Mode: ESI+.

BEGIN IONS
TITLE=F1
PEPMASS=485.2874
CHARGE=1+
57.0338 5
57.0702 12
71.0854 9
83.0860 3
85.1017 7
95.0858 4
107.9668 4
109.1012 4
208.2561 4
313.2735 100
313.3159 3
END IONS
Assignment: A weak lead: LPG 16:0, C22H45O9P, [M+H]+. Estimated probability 0.65. It comes off at 19.2 min. Collision energy 30.
Peaks:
- 57.0338 C3H5O+
- 57.0702 C4H9+
- 71.0854 C5H11+
- 85.1017 C6H13+
- 95.0858 C7H11+
- 313.2735 C19H37O3+ loss of C3H9O6P

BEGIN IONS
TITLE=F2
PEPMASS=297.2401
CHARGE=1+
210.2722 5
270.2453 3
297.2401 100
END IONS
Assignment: The ion is C16H34NaO3+. This ion alone may not settle the call. It comes off at 19.4 min. Collision energy 30.

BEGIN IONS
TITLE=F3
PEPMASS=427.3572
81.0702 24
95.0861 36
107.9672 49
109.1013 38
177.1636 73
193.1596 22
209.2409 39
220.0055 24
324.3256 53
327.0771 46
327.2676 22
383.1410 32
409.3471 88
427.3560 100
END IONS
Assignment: Best ion formula, uncertain: C29H47O2+. Estimated probability 0.51. It comes off at 19.3 min. Collision energy 30.
Peaks:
- 81.0702 C6H9+
- 95.0861 C7H11+
- 109.1013 C8H13+
- 177.1636 C13H21+
- 193.1596 C13H21O+
- 327.2676 C23H35O+ loss of C6H12O
- 409.3471 C29H45O+ loss of H2O
- 427.3560 C29H47O2+ (precursor)

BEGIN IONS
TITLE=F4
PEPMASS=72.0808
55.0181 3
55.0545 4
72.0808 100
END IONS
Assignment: The ion is C4H10N+. A better scan would help confirm this. Estimated probability 0.98. It comes off at 19.4 min. Collision energy 30.
Peaks:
- 55.0545 C4H7+ loss of NH3
- 72.0808 C4H10N+ (precursor)

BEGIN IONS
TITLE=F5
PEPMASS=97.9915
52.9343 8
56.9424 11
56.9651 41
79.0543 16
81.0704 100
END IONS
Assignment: No confident formula. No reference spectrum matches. The spectrum may be mixed. It comes off at 19.4 min. Collision energy 30.

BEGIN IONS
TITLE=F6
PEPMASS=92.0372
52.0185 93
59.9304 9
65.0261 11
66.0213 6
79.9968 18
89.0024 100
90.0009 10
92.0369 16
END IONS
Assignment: Neutral losses: HCN to 65.0261. Fragments with one fitting formula: 52.0185 C3H2N+. No confident formula. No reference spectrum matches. It comes off at 19.4 min. Collision energy 30.

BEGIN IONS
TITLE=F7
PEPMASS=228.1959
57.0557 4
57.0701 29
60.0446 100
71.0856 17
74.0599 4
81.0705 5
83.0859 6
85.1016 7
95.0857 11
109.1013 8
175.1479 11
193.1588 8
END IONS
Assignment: Ion C13H26NO2+, likely [M+H]+ of C13H25NO2; structure open. Estimated probability 0.79. The spectrum may be mixed. It comes off at 19.5 min. Collision energy 30.
Peaks:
- 57.0701 C4H9+ loss of C9H17NO2
- 60.0446 C2H6NO+ loss of C11H20O
- 71.0856 C5H11+ loss of C8H15NO2
- 81.0705 C6H9+ loss of C7H17NO2
- 83.0859 C6H11+ loss of C7H15NO2
- 85.1016 C6H13+ loss of C7H13NO2
- 95.0857 C7H11+ loss of C6H15NO2
- 109.1013 C8H13+ loss of C5H13NO2
- 175.1479 C13H19+ loss of 2 H2O + NH3
- 193.1588 C13H21O+ loss of H2O + NH3

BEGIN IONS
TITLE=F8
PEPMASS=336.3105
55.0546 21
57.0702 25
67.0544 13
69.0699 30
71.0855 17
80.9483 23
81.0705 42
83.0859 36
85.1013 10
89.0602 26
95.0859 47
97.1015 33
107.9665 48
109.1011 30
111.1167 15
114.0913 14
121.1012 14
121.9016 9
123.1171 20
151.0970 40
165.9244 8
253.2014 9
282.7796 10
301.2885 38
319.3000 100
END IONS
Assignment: The ion is C18H42NO4+. Class: Organooxygen compounds. A better scan would help confirm this. Estimated probability 0.98. The spectrum may be mixed. It comes off at 19.4 min. Collision energy 30.
Peaks:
- 55.0546 C4H7+
- 57.0702 C4H9+
- 67.0544 C5H7+
- 69.0699 C5H9+
- 71.0855 C5H11+
- 81.0705 C6H9+
- 83.0859 C6H11+
- 85.1013 C6H13+
- 95.0859 C7H11+
- 97.1015 C7H13+
- 109.1011 C8H13+
- 111.1167 C8H15+
- 121.1012 C9H13+
- 123.1171 C9H15+
- 151.0970 C6H15O4+ loss of C12H27N

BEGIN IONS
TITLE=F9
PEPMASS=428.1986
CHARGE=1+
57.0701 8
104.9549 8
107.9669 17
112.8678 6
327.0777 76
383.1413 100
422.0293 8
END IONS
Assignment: Neutral losses: C2H7N to 383.1413. Tentative formulas, best first: C24H31NO4P+, score 0.70. If right, neutral C24H30NO4P, [M+H]+. Under C24H31NO4P+: fragments: 383.1413 C22H24O4P+, 327.0777 C18H16O4P+, 57.0701 C4H9+. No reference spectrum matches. It comes off at 19.2 min. Collision energy 30.

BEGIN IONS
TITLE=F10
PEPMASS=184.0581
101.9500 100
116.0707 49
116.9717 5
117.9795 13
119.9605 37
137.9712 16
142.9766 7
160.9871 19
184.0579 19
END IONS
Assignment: Reads as inorganic or metal-containing ion. Estimated probability 0.80. It comes off at 19.3 min. Collision energy 30.

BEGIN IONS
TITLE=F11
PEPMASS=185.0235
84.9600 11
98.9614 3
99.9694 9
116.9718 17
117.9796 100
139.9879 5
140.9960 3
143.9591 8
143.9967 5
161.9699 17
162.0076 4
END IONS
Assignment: Reads as inorganic or metal-containing ion. A better scan would help confirm this. Estimated probability 0.78. The spectrum may be mixed. It comes off at 19.4 min. Collision energy 30.

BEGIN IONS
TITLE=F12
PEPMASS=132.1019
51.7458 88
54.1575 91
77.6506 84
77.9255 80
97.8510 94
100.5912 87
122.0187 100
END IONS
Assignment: The ion is C6H14NO2+. A better scan would help confirm this. Much of the strong signal is not assigned to this ion. It comes off at 19.4 min. Collision energy 30.

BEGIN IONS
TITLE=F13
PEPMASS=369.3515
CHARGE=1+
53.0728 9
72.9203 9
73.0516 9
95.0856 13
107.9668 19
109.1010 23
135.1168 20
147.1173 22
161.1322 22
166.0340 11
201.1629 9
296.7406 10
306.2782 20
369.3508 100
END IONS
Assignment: Tentatively Cholesterol, CC(C)CCCC(C)C1CCC2C3CC=C4CC(O)CCC4(C)C3CCC12C or a related isomer (C27H46O, [M+H-H2O]+). Estimated probability 0.63. It comes off at 19.4 min. Collision energy 30.
Possible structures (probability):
- 5-beta-cholestan-3-beta,6-beta-diol, CC(C)CCCC(C)C1CCC2C3CC(O)C4CC(O)CCC4(C)C3CCC12C as [M+H-2H2O]+ 0.07
- Cholesterol, CC(C)CCCC(C)C1CCC2C3CC=C4CC(O)CCC4(C)C3CCC12C as [M+H-H2O]+ 0.05
- 5beta-cholestane-3alpha,7alpha-diol, CC(C)CCCC(C)C1CCC2C3C(O)CC4CC(O)CCC4(C)C3CCC12C as [M+H-2H2O]+ 0.05
- CCCCCCC(C)C1CCC2C3CC=C4CC(O)CCC4(C)C3CCC12C as [M+H-H2O]+ 0.04
- not listed 0.79
Peaks:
- 95.0856 C7H11+
- 109.1010 C8H13+
- 135.1168 C10H15+
- 147.1173 C11H15+
- 161.1322 C12H17+
- 369.3508 C27H45+ (precursor)

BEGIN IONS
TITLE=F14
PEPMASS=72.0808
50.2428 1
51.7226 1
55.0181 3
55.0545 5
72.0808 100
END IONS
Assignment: The ion is C4H10N+. A better scan would help confirm this. It comes off at 19.2 min. Collision energy 30.

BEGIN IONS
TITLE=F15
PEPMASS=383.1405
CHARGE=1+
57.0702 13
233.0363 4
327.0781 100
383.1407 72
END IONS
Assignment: Tentatively (2-tert-butylphenyl) diphenyl phosphate, CC(C)(C)c1ccccc1OP(=O)(Oc1ccccc1)Oc1ccccc1 or a related isomer (C22H23O4P, [M+H]+). Estimated probability 0.51. It comes off at 19.2 min. Collision energy 30.
Possible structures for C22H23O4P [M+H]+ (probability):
- (2-tert-butylphenyl) diphenyl phosphate, CC(C)(C)c1ccccc1OP(=O)(Oc1ccccc1)Oc1ccccc1 0.31
- (4-tert-butylphenyl) diphenyl phosphate, CC(C)(C)c1ccc(OP(=O)(Oc2ccccc2)Oc2ccccc2)cc1 0.22
- not listed 0.47
Peaks:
- 57.0702 C4H9+
- 233.0363 C12H10O3P+ loss of C10H14O
- 327.0781 C18H16O4P+ loss of C4H8
- 383.1407 C22H24O4P+ (precursor)

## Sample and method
MS platform: Thermo Q Exactive Orbitrap
Run type: pooled QC
Sample: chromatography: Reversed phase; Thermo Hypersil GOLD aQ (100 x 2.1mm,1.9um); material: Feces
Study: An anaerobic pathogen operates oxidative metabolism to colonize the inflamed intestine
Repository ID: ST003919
